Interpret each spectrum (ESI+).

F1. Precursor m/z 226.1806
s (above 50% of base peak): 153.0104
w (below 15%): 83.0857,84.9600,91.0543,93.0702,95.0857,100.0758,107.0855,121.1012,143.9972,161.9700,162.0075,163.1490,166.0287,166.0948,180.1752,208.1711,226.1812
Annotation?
By mass alone: 95.0857 C7H11+. Retention 547 s.

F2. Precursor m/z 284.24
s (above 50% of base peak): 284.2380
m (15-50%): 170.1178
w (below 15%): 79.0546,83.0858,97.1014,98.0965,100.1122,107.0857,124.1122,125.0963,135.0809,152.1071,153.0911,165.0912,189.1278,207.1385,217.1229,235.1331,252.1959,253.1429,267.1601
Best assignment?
By mass alone: 124.1122 C8H14N+, 100.1122 C6H14N+, 83.0858 C6H11+. Retention 553 s.

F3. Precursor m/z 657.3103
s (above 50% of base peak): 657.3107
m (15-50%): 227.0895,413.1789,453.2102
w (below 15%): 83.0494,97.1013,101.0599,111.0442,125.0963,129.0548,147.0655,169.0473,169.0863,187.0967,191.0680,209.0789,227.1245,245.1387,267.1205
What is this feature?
By mass alone: 169.0863 C9H13O3+, 129.0548 C6H9O3+, 125.0963 C8H13O+, 111.0442 C6H7O2+, 101.0599 C5H9O2+, 97.1013 C7H13+, 83.0494 C5H7O+. Retention 542 s.

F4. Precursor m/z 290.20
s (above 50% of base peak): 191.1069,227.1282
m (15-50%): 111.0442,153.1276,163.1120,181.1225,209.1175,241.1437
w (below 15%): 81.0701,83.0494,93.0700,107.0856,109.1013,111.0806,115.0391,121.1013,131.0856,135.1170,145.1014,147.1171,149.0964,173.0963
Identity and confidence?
By mass alone: 153.1276 C10H17O+, 109.1013 C8H13+. Retention 548 s.

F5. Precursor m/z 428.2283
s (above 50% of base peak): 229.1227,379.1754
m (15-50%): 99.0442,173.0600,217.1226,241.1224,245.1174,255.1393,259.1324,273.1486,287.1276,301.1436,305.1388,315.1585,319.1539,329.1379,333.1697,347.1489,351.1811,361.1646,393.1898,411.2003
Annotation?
By mass alone: 99.0442 C5H7O2+. Retention 546 s.

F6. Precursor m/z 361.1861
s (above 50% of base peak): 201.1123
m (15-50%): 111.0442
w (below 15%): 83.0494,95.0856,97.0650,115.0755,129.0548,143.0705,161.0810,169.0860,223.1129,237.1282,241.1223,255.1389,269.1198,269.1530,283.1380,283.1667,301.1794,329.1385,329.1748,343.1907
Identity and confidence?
By mass alone: 161.0810 C7H13O4+, 143.0705 C7H11O3+, 129.0548 C6H9O3+, 115.0755 C6H11O2+, 111.0442 C6H7O2+, 83.0494 C5H7O+. Retention 552 s.

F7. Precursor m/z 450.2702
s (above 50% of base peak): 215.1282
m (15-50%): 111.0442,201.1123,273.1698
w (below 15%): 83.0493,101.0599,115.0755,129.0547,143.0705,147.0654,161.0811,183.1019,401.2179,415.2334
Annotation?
By mass alone: 161.0811 C7H13O4+, 143.0705 C7H11O3+, 129.0547 C6H9O3+, 111.0442 C6H7O2+, 101.0599 C5H9O2+. Retention 551 s.

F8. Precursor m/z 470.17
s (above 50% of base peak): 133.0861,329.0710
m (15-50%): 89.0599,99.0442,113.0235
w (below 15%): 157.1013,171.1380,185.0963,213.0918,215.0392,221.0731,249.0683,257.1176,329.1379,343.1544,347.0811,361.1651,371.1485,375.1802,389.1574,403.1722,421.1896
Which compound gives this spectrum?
By mass alone: 171.1380 C10H19O2+, 157.1013 C12H13+, 133.0861 C6H13O3+, 113.0235 C5H5O3+, 99.0442 C5H7O2+, 89.0599 C4H9O2+. Possible markers: 133.0861 (polyethylene glycol unit), 89.0599 (polyethylene glycol unit). Retention 539 s.

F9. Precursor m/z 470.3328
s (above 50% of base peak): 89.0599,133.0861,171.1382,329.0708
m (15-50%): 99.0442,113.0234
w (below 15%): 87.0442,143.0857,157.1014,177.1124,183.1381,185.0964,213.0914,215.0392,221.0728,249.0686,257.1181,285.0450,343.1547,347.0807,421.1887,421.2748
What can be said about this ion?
By mass alone: 171.1382 C10H19O2+, 157.1014 C12H13+, 143.0857 C11H11+, 133.0861 C6H13O3+, 113.0234 C5H5O3+, 99.0442 C5H7O2+, 89.0599 C4H9O2+, 87.0442 C4H7O2+. Possible markers: 133.0861 (polyethylene glycol unit), 89.0599 (polyethylene glycol unit). Retention 538 s.

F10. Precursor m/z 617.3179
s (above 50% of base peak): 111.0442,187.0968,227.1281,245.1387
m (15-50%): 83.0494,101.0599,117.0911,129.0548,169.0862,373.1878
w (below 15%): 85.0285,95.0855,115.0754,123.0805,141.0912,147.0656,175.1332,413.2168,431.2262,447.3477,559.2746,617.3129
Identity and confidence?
By mass alone: 169.0862 C9H13O3+, 147.0656 C6H11O4+, 129.0548 C6H9O3+, 123.0805 C8H11O+, 117.0911 C6H13O2+, 111.0442 C6H7O2+, 101.0599 C5H9O2+, 95.0855 C7H11+, 85.0285 C4H5O2+, 83.0494 C5H7O+. Retention 542 s.

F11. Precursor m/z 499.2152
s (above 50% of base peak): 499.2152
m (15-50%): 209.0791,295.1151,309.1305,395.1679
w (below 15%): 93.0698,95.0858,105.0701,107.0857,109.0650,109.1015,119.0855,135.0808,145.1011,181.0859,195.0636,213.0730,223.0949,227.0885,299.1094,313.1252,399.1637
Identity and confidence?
By mass alone: 145.1011 C11H13+, 135.0808 C9H11O+, 119.0855 C9H11+, 109.1015 C8H13+, 109.0650 C7H9O+, 107.0857 C8H11+, 105.0701 C8H9+, 95.0858 C7H11+, 93.0698 C7H9+. Retention 549 s.

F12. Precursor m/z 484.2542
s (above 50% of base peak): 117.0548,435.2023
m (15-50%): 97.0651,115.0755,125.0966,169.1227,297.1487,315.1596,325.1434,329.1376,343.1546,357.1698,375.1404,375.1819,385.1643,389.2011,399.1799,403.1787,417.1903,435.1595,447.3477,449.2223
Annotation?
By mass alone: 169.1227 C10H17O2+, 125.0966 C8H13O+, 117.0548 C5H9O3+, 115.0755 C6H11O2+, 97.0651 C6H9O+. Retention 548 s.

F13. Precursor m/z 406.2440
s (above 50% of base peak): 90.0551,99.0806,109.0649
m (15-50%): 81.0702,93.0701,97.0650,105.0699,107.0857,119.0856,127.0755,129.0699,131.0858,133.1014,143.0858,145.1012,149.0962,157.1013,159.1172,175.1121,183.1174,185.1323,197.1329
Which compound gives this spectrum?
By mass alone: 159.1172 C12H15+, 157.1013 C12H13+, 149.0962 C10H13O+, 145.1012 C11H13+, 143.0858 C11H11+, 133.1014 C10H13+, 131.0858 C10H11+, 129.0699 C10H9+, 127.0755 C7H11O2+, 119.0856 C9H11+, 109.0649 C7H9O+, 107.0857 C8H11+, 105.0699 C8H9+, 99.0806 C6H11O+, 97.0650 C6H9O+, 93.0701 C7H9+, 90.0551 C3H8NO2+, 81.0702 C6H9+. Retention 552 s.

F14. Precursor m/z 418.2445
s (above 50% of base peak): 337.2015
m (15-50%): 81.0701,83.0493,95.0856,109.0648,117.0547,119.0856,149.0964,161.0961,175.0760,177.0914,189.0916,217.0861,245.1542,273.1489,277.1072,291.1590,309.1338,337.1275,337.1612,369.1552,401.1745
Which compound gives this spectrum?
By mass alone: 149.0964 C10H13O+, 119.0856 C9H11+, 117.0547 C5H9O3+, 109.0648 C7H9O+, 95.0856 C7H11+, 83.0493 C5H7O+, 81.0701 C6H9+. Retention 541 s.

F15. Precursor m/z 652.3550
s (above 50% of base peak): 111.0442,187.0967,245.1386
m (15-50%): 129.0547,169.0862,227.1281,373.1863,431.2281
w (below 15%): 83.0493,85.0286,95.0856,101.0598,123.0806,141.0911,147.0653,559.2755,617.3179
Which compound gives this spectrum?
By mass alone: 169.0862 C9H13O3+, 129.0547 C6H9O3+, 111.0442 C6H7O2+, 101.0598 C5H9O2+, 83.0493 C5H7O+. Retention 542 s.

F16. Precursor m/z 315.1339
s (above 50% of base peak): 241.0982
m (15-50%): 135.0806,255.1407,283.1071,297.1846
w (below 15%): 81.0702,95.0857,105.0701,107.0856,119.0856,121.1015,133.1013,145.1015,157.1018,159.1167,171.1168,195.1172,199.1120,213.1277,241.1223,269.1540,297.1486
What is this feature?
By mass alone: 171.1168 C13H15+, 159.1167 C12H15+, 157.1018 C12H13+, 145.1015 C11H13+, 135.0806 C9H11O+, 133.1013 C10H13+, 121.1015 C9H13+, 119.0856 C9H11+, 107.0856 C8H11+, 105.0701 C8H9+, 95.0857 C7H11+, 81.0702 C6H9+. Retention 550 s.

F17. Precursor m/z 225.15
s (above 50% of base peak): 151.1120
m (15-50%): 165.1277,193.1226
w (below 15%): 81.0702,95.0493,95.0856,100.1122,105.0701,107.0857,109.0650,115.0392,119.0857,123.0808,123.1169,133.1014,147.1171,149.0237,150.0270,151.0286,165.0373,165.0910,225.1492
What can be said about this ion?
By mass alone: 165.1277 C11H17O+, 151.1120 C10H15O+, 147.1171 C11H15+, 123.1169 C9H15+, 105.0701 C8H9+, 95.0856 C7H11+, 81.0702 C6H9+. Retention 538 s.

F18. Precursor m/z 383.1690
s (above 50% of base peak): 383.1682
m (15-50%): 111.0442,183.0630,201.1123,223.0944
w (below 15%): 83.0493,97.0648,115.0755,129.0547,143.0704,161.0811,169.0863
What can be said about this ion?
By mass alone: 161.0811 C7H13O4+, 143.0704 C7H11O3+, 129.0547 C6H9O3+, 115.0755 C6H11O2+, 111.0442 C6H7O2+. Retention 549 s.

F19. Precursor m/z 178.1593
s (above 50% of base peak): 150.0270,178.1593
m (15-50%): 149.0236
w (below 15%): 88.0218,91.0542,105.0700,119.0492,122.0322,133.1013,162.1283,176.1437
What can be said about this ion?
By mass alone: 162.1283 C11H16N+, 133.1013 C10H13+. Retention 543 s.

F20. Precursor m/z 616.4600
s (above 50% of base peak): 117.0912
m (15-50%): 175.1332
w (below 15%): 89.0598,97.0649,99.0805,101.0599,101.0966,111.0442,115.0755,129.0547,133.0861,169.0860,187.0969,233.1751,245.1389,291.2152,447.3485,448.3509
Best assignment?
By mass alone: 117.0912 C6H13O2+, 115.0755 C6H11O2+, 111.0442 C6H7O2+, 99.0805 C6H11O+, 89.0598 C4H9O2+. Retention 545 s.

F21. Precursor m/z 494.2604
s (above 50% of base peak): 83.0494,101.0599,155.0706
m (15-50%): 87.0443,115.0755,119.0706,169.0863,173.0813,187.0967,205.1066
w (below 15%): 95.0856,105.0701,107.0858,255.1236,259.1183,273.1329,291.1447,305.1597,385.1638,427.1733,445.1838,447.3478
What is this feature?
By mass alone: 173.0813 C8H13O4+, 169.0863 C9H13O3+, 155.0706 C8H11O3+, 119.0706 C5H11O3+, 115.0755 C6H11O2+, 107.0858 C8H11+, 105.0701 C8H9+, 101.0599 C5H9O2+, 95.0856 C7H11+, 87.0443 C4H7O2+, 83.0494 C5H7O+. Retention 549 s.

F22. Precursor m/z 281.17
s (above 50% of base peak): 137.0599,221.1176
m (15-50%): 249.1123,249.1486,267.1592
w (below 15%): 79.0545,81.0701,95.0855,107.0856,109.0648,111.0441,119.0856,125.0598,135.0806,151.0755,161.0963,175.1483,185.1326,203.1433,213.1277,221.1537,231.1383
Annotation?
By mass alone: 119.0856 C9H11+, 107.0856 C8H11+, 81.0701 C6H9+. Retention 554 s.

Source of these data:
Source given for the study: environmental samples
Instrument: Q Exactive
Study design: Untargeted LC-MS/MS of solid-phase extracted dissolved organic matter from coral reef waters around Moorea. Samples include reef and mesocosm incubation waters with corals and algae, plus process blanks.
Setting: coral reef, Moorea
Extract: solid-phase extraction (PPL)
Material: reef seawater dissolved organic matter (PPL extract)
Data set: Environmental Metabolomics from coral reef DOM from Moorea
